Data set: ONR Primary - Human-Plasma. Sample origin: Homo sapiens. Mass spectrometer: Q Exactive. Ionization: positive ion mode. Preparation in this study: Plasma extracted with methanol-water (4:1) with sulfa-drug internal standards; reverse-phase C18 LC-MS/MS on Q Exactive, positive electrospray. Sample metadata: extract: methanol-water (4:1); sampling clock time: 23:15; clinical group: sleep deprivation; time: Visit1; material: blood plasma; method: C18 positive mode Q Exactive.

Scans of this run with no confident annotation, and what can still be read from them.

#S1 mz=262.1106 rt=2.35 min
58.995 ... 5 (C2H3S+)
70.065 ... 100 (C4H8N+)
71.893 ... 4
86.006 ... 8 (C3H4NS+)
86.990 ... 8 (C3H3OS+)
95.085 ... 33 (C7H11+)
97.101 ... 10 (C7H13+)
121.065 ... 5 (C8H9O+)
123.080 ... 8 (C8H11O+)
132.011 ... 61 (C4H6NO2S+)
132.995 ... 27 (C4H5O3S+)
137.042 ... 8 (C8H9S+)
140.107 ... 9 (C8H14NO+)
158.118 ... 8 (C8H16NO2+)
167.158 ... 6
182.113 ... 5
198.094 ... 23 (C10H16NOS+ (loss of CH2O2 + H2O))
216.105 ... 8 (C10H18NO2S+ (loss of CH2O2))
245.084 ... 12 (C11H17O4S+ (loss of NH3))
262.111 ... 61 (precursor)
ID: C11H20NO4S+; most likely C11H19NO4S as [M+H]+. No structure assigned. Likely class: Carboxylic acids and derivatives. Estimated probability 0.87.
Possible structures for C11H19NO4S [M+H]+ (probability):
O=C(O)CCCCCCC1NC(C(=O)O)CS1 (in silico): 19%
something else: 81%

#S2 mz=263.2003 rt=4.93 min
67.054 ... 21 (C5H7+)
69.070 ... 7 (C5H9+)
79.054 ... 26 (C6H7+)
81.070 ... 21 (C6H9+)
83.085 ... 5 (C6H11+)
84.960 ... 5
91.054 ... 5 (C7H7+)
93.070 ... 100 (C7H9+)
95.085 ... 10 (C7H11+)
107.085 ... 36 (C8H11+)
119.085 ... 8 (C9H11+)
121.101 ... 85 (C9H13+)
122.104 ... 8
133.101 ... 8 (C10H13+)
135.117 ... 38 (C10H15+)
185.133 ... 6
189.091 ... 5
199.064 ... 23
209.995 ... 5
217.075 ... 12
227.180 ... 6 (C17H23+ (loss of 2 H2O))
263.200 ... 68 (precursor)
ID: A weak lead: FA 17:3;O, C17H28O3, [M+H-H2O]+. Estimated probability 0.54.

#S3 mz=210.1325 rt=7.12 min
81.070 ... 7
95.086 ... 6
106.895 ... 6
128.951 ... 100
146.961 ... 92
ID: Low-mass fragments fit 95.086 C7H11+, 81.070 C6H9+. Formula: undetermined. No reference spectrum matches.
